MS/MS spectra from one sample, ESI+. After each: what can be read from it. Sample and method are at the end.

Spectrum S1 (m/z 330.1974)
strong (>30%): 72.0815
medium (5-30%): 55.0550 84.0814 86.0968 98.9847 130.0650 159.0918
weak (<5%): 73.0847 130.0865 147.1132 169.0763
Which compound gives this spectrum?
By mass alone: 159.0918 C10H11N2+, 130.0650 C9H8N+, 86.0968 C5H12N+, 84.0814 C5H10N+. Collision energy 27.5.

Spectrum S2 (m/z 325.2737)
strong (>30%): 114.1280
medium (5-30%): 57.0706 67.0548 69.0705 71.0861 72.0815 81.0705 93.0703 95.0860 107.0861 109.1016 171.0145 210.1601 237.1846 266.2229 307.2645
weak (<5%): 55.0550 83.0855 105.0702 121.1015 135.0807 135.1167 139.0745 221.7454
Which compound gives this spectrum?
Ion formula probably C20H37O3+. Collision energy 27.5.

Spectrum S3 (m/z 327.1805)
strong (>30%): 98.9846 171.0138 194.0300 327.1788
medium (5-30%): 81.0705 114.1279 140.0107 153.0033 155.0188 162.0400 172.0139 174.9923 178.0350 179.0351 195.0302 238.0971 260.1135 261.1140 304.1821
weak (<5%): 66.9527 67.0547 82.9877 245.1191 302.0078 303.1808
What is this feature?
By mass alone: 114.1279 C7H16N+, 81.0705 C6H9+. Collision energy 27.5.

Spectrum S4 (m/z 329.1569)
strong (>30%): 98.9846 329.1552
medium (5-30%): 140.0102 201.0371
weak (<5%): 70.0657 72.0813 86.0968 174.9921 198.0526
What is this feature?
Formula candidates: C14H26NaO7+ (45% of fragment height). Collision energy 27.5.

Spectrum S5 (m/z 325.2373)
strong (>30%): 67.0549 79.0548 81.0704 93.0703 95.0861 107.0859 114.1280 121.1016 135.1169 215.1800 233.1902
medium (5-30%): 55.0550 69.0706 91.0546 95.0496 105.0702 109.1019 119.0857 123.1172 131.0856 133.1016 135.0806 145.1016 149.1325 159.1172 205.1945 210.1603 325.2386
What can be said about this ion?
Composition C19H33O4+; not identified further. Collision energy 27.5.
Peaks: 55.0550 C4H7+; 67.0549 C5H7+; 69.0706 C5H9+; 79.0548 C6H7+; 81.0704 C6H9+; 91.0546 C7H7+; 93.0703 C7H9+; 95.0496 C6H7O+; 95.0861 C7H11+; 105.0702 C8H9+; 107.0859 C8H11+; 109.1019 C8H13+; 119.0857 C9H11+; 121.1016 C9H13+; 123.1172 C9H15+; 131.0856 C10H11+; 133.1016 C10H13+; 135.0806 C9H11O+; 135.1169 C10H15+; 145.1016 C11H13+; 149.1325 C11H17+; 159.1172 C12H15+; 215.1800 C16H23+; 233.1902 C16H25O+ (C3H8O3 lost); 325.2386 precursor

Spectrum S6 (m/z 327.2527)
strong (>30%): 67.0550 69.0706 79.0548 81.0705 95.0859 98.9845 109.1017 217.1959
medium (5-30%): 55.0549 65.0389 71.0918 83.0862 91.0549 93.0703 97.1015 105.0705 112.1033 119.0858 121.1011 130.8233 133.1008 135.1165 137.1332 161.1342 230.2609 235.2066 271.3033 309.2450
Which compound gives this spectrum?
Likely the lipid MG 16:2 (C19H34O4, [M+H]+). Collision energy 27.5.
Peaks: 55.0549 C4H7+; 65.0389 C5H5+; 67.0550 C5H7+; 69.0706 C5H9+; 79.0548 C6H7+; 81.0705 C6H9+; 83.0862 C6H11+; 91.0549 C7H7+; 93.0703 C7H9+; 95.0859 C7H11+; 97.1015 C7H13+; 105.0705 C8H9+; 109.1017 C8H13+; 119.0858 C9H11+; 121.1011 C9H13+; 133.1008 C10H13+; 135.1165 C10H15+; 137.1332 C10H17+; 217.1959 C16H25+; 235.2066 C16H27O+ (C3H8O3 lost)

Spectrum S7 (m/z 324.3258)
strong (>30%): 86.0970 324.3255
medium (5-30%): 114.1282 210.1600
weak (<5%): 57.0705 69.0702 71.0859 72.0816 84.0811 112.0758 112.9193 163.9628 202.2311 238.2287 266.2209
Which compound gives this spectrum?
[M+H]+ of C21H41NO; a weak lead is 1-piperidin-1-ylhexadecan-1-one, CCCCCCCCCCCCCCCC(=O)N1CCCCC1 or something close to it. Collision energy 27.5.
Peaks: 57.0705 C4H9+; 69.0702 C5H9+; 71.0859 C5H11+; 72.0816 C4H10N+; 84.0811 C5H10N+; 86.0970 C5H12N+; 112.0758 C6H10NO+; 114.1282 C7H16N+; 324.3255 precursor
Possible structures for C21H41NO [M+H]+ (probability): 1-piperidin-1-ylhexadecan-1-one, CCCCCCCCCCCCCCCC(=O)N1CCCCC1 62%; other 38%

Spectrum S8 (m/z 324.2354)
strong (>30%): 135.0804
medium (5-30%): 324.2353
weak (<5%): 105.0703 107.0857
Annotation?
By mass alone: 135.0804 C9H11O+. Formula candidates: C19H34NOS+ (64% of fragment height). Top candidate: [M+H]+ of C19H33NOS. Collision energy 27.5.

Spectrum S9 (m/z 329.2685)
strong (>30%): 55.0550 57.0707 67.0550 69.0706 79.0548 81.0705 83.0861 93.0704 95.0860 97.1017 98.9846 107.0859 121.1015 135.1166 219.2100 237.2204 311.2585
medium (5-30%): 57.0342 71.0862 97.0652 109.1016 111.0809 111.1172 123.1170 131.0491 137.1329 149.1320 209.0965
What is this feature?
A weak lead: MG 16:1, C19H36O4, [M+H]+. Collision energy 27.5.
Peaks: 55.0550 C4H7+; 57.0342 C3H5O+; 57.0707 C4H9+; 67.0550 C5H7+; 69.0706 C5H9+; 71.0862 C5H11+; 79.0548 C6H7+; 81.0705 C6H9+; 83.0861 C6H11+; 93.0704 C7H9+; 95.0860 C7H11+; 97.0652 C6H9O+; 97.1017 C7H13+; 107.0859 C8H11+; 109.1016 C8H13+; 111.0809 C7H11O+; 111.1172 C8H15+; 121.1015 C9H13+; 123.1170 C9H15+; 135.1166 C10H15+; 137.1329 C10H17+; 149.1320 C11H17+; 311.2585 C19H35O3+ (H2O lost)

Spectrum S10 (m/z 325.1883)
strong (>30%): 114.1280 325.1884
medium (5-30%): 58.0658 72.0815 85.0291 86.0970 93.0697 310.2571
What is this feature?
By mass alone: 114.1280 C7H16N+, 93.0697 C7H9+, 86.0970 C5H12N+, 85.0291 C4H5O2+, 72.0815 C4H10N+. Collision energy 27.5.

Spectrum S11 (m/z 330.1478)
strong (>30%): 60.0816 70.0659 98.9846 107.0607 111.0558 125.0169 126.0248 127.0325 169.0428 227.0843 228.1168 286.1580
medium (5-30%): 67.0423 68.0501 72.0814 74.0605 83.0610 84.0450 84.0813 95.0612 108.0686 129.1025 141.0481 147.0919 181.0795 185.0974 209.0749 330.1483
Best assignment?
Mass differences fit CO2 to 286.1580. By mass alone: 147.0919 C9H11N2+, 129.1025 C6H13N2O+, 111.0558 C5H7N2O+, 107.0607 C6H7N2+, 84.0813 C5H10N+, 84.0450 C4H6NO+, 83.0610 C4H7N2+, 74.0605 C3H8NO+, 72.0814 C4H10N+, 68.0501 C4H6N+. Collision energy 27.5.

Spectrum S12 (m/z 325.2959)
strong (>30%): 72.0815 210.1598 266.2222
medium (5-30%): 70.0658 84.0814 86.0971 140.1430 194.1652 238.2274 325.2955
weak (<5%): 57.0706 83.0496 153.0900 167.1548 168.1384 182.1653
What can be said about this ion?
Ion formula probably C18H37N4O+. Collision energy 27.5.
Peaks: 70.0658 C4H8N+; 72.0815 C4H10N+; 83.0496 C5H7O+; 84.0814 C5H10N+; 86.0971 C5H12N+; 140.1430 C9H18N+; 167.1548 C10H19N2+; 168.1384 C10H18NO+; 182.1653 C10H20N3+; 194.1652 C11H20N3+; 210.1598 C11H20N3O+; 238.2274 C14H28N3+ (C4H9NO lost); 325.2955 precursor

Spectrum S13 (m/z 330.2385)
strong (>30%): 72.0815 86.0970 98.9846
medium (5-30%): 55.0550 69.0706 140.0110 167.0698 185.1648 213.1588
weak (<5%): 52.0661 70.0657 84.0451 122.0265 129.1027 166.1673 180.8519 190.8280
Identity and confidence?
[M+H]+ of C16H31N3O4; a weak lead is Ile-Val-Val, CCC(C)C(N)C(=O)NC(C(=O)NC(C(=O)O)C(C)C)C(C)C or something close to it. Class: Polypeptides. Collision energy 27.5.
Peaks: 55.0550 C4H7+; 69.0706 C5H9+; 72.0815 C4H10N+; 84.0451 C4H6NO+; 86.0970 C5H12N+; 129.1027 C6H13N2O+; 167.0698 C9H11O3+; 185.1648 C10H21N2O+
Possible structures for C16H31N3O4 [M+H]+ (probability): Ile-Val-Val, CCC(C)C(N)C(=O)NC(C(=O)NC(C(=O)O)C(C)C)C(C)C 65%; Leu-Val-Val, CC(C)CC(N)C(=O)NC(C(=O)NC(C(=O)O)C(C)C)C(C)C 6%; other 29%

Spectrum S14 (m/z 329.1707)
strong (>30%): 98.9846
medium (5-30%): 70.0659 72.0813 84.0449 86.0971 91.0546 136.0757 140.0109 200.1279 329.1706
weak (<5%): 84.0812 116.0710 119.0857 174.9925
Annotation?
Mass differences fit C5H7NO3 to 200.1279. By mass alone: 136.0757 C8H10NO+, 91.0546 C7H7+, 86.0971 C5H12N+, 84.0449 C4H6NO+, 72.0813 C4H10N+. Collision energy 27.5.

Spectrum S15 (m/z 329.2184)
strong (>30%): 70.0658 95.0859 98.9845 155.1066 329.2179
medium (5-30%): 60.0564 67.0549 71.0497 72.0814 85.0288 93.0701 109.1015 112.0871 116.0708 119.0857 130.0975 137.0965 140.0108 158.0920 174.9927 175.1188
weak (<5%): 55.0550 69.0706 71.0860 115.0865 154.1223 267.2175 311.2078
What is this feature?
Ion formula probably C15H29N4O4+. This spectrum alone may not be enough to confirm it. Collision energy 27.5.
Peaks: 55.0550 C4H7+; 67.0549 C5H7+; 70.0658 C4H8N+; 71.0497 C4H7O+; 71.0860 C5H11+; 72.0814 C4H10N+; 85.0288 C4H5O2+; 93.0701 C7H9+; 95.0859 C7H11+; 109.1015 C8H13+; 112.0871 C5H10N3+; 115.0865 C5H11N2O+; 116.0708 C5H10NO2+; 119.0857 C9H11+; 130.0975 C5H12N3O+; 137.0965 C9H13O+; 154.1223 C9H16NO+; 155.1066 C9H15O2+; 158.0920 C6H12N3O2+; 175.1188 C6H15N4O2+; 267.2175 C14H27N4O+ (CH2O3 lost); 329.2179 precursor

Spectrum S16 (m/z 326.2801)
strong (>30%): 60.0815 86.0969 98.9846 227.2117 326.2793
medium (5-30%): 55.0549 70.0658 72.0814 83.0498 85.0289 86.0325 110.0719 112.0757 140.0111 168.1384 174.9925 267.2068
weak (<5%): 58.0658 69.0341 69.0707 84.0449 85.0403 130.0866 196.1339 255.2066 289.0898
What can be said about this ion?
By mass alone: 168.1384 C10H18NO+, 112.0757 C6H10NO+, 110.0719 C5H8N3+, 86.0969 C5H12N+, 85.0289 C4H5O2+, 83.0498 C5H7O+, 72.0814 C4H10N+. Collision energy 27.5.

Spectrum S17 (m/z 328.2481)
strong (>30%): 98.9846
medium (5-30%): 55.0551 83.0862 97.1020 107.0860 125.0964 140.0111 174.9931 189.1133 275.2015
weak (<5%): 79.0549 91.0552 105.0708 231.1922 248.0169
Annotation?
Composition C18H34NO4+; not identified further. Some main peaks are unassigned, so the spectrum may be mixed. Collision energy 27.5.

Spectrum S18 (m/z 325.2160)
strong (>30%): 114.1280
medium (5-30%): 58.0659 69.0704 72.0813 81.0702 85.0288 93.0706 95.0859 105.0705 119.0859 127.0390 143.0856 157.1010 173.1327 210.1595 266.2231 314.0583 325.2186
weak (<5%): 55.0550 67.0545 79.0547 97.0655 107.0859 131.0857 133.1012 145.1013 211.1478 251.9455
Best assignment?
By mass alone: 173.1327 C13H17+, 157.1010 C12H13+, 143.0856 C11H11+, 119.0859 C9H11+, 114.1280 C7H16N+, 105.0705 C8H9+, 95.0859 C7H11+, 93.0706 C7H9+, 85.0288 C4H5O2+, 81.0702 C6H9+, 72.0813 C4H10N+, 69.0704 C5H9+. Collision energy 27.5.

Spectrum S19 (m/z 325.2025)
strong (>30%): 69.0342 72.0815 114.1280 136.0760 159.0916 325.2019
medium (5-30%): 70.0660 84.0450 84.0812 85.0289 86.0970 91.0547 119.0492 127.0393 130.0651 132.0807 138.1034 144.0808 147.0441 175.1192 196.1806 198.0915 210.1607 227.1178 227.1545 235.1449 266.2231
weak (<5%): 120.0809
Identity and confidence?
By mass alone: 159.0916 C10H11N2+, 144.0808 C10H10N+, 136.0760 C8H10NO+, 132.0807 C9H10N+, 130.0651 C9H8N+, 127.0393 C6H7O3+, 114.1280 C7H16N+, 91.0547 C7H7+, 86.0970 C5H12N+, 85.0289 C4H5O2+, 84.0812 C5H10N+, 84.0450 C4H6NO+. Collision energy 27.5.

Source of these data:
Species named by the depositors: Physcomitrium patens
Mass spectrometer: Q Exactive
Study: Reference metabolome of Physcomitrium patens, several tissues, redundant spectra removed
